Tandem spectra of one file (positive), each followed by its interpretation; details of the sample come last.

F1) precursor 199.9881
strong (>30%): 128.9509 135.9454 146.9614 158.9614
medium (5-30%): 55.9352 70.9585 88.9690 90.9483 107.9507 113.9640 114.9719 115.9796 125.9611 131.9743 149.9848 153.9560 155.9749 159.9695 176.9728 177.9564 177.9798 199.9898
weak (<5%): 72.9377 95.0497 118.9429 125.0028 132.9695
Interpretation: Reads as inorganic or metal-containing ion. (p = 0.80). It comes off at 65 s.

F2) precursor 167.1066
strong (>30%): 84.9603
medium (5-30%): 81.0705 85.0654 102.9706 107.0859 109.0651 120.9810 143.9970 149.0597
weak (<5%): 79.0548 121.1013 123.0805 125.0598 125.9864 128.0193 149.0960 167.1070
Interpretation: Ion C10H15O2+, likely [M+H]+ of C10H14O2; structure open. Some main peaks are unassigned, so the spectrum may be mixed. It comes off at 66 s.

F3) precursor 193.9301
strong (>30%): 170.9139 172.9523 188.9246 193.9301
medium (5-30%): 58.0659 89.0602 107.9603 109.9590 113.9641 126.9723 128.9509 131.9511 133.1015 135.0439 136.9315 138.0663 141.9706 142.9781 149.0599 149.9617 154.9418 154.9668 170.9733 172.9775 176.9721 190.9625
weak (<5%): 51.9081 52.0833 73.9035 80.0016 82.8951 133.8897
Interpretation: Reads as inorganic or metal-containing ion. (p = 0.80). It comes off at 66 s.

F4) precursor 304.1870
strong (>30%): 88.0398 [C3H6NO2+] 130.0500 [C5H8NO3+ loss of C8H18N2O2] 145.0973 [C6H13N2O2+ loss of C7H13NO3] 148.0604 [C5H10NO4+ loss of C8H16N2O] 253.8806
medium (5-30%): 74.0606 [C3H8NO+] 84.0449 [C4H6NO+] 86.0970 [C5H12N+] 90.9770 100.0763 [C5H10NO+] 102.0553 [C4H8NO2+] 110.0605 [C6H8NO+ loss of C7H18N2O4] 127.0867 [C6H11N2O+ loss of C7H15NO4] 146.1005 158.0449 [C6H8NO4+ loss of C7H18N2O] 173.0922 [C7H13N2O3+ loss of C6H13NO2] 197.8903 208.8828 215.1552 216.8535 226.8934 233.1488 264.8720 269.6990 276.8967 286.1765 [C13H24N3O4+ loss of H2O] 292.8383
weak (<5%): 53.9020 75.8868
Interpretation: Ion C13H26N3O5+, likely [M+H]+ of C13H25N3O5; structure open. Likely class: Polypeptides. This scan alone may not settle the call. (p = 0.93). It comes off at 67 s.
Possible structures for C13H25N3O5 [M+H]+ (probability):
Ala-Thr-Leu, CC(C)CC(NC(=O)C(NC(=O)C(C)N)C(C)O)C(=O)O, p=0.24
Ala-Thr-Ile, CCC(C)C(NC(=O)C(NC(=O)C(C)N)C(C)O)C(=O)O, p=0.06
other, p=0.70

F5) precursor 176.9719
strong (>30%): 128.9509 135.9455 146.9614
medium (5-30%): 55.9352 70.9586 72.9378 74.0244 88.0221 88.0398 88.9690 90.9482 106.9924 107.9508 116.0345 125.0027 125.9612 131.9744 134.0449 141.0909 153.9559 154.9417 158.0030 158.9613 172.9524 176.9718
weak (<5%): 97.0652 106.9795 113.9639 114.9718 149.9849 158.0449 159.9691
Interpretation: Reads as inorganic or metal-containing ion. (p = 0.80). It comes off at 68 s.

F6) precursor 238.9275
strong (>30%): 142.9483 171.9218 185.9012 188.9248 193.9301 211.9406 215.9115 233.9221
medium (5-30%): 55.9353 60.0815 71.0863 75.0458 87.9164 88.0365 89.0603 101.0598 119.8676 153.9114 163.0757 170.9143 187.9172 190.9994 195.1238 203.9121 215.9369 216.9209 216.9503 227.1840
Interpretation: Reads as inorganic or metal-containing ion. (p = 0.80). It comes off at 69 s.

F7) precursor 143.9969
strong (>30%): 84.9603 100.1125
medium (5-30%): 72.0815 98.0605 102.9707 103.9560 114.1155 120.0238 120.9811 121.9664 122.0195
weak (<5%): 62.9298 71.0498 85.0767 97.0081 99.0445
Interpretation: Reads as inorganic or metal-containing ion. This scan alone may not settle the call. (p = 0.78). It comes off at 71 s.

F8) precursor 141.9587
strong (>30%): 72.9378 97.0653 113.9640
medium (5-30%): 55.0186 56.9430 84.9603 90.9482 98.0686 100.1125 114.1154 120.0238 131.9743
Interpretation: Reads as iron adduct ion (FeC3H4NO2+). (p = 0.97). It comes off at 72 s.

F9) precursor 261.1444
strong (>30%): 84.0450 [C4H6NO+ loss of C7H15NO4] 86.0970 [C5H12N+ loss of C6H9NO5] 98.9847 132.1021 [C6H14NO2+ loss of C5H7NO3] 164.9302
medium (5-30%): 81.0341 [C5H5O+ loss of C6H16N2O4] 109.0287 [C6H5O2+ loss of C5H16N2O3] 127.0393 [C6H7O3+ loss of C5H14N2O2] 130.0500 [C5H8NO3+ loss of C6H13NO2] 142.0499 [C6H8NO3+ loss of C5H13NO2] 142.9482 164.9207 198.1124 [C10H16NO3+ loss of CH5NO2] 237.9088 244.1178 [C11H18NO5+ loss of NH3] 261.1446 [precursor]
weak (<5%): 86.0606 [C4H8NO+ loss of C7H13NO4] 87.1003 120.0811 [C8H10N+ loss of C3H11NO5] 133.1052 139.0754 [C8H11O2+ loss of C3H10N2O3] 169.0858 [C9H13O3+ loss of C2H8N2O2]
Interpretation: Tentatively gamma-Glutamylleucine, CC(C)CC(NC(=O)CCC(N)C(=O)O)C(=O)O or a related isomer (C11H20N2O5, [M+H]+). Likely class: Carboxylic acids and derivatives. (p = 0.58). It comes off at 72 s.
Possible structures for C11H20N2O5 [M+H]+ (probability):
gamma-Glutamylleucine, CC(C)CC(NC(=O)CCC(N)C(=O)O)C(=O)O, p=0.58
gamma-Glu-Ile, CCC(C)C(NC(=O)CCC(N)C(=O)O)C(=O)O, p=0.09
other, p=0.33

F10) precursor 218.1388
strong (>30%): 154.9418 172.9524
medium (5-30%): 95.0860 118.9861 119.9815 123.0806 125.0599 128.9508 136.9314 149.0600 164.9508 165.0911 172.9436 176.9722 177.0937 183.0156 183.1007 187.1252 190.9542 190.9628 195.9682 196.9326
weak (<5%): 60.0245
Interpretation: Ion C10H20NO4+, likely [M+NH4]+ of C10H16O4; structure open. Some main peaks are unassigned, so the spectrum may be mixed. It comes off at 73 s.

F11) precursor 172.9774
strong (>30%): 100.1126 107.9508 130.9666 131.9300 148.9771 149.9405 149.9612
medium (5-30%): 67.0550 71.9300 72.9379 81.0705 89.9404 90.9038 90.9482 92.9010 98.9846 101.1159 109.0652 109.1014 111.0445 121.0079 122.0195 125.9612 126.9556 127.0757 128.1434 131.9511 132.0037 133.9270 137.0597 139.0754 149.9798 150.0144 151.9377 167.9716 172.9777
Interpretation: Reads as inorganic or metal-containing ion. (p = 0.80). It comes off at 74 s.

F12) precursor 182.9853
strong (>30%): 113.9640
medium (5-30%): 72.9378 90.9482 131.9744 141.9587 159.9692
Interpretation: Reads as inorganic or metal-containing ion. (p = 0.80). It comes off at 75 s.

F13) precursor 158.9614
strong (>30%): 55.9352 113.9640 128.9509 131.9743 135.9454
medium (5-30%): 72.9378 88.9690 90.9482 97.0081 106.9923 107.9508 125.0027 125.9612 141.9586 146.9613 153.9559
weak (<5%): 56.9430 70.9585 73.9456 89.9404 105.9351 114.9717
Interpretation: Reads as inorganic or metal-containing ion. (p = 0.80). It comes off at 78 s.

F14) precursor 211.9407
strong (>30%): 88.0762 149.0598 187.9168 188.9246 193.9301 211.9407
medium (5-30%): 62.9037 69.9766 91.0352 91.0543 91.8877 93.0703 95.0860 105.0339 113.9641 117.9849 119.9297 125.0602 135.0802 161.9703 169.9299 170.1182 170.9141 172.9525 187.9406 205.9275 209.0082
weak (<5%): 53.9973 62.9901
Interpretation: Reads as inorganic or metal-containing ion. (p = 0.80). It comes off at 78 s.

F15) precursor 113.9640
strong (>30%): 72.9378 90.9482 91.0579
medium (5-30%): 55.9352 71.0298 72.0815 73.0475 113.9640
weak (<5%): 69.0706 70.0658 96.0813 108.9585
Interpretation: Reads as iron adduct ion (FeC2H4NO+). (p = 0.97). It comes off at 79 s.

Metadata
Organism: Homo sapiens
Instrument: Q Exactive
Study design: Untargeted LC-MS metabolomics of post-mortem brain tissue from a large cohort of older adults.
Material: brain tissue
Data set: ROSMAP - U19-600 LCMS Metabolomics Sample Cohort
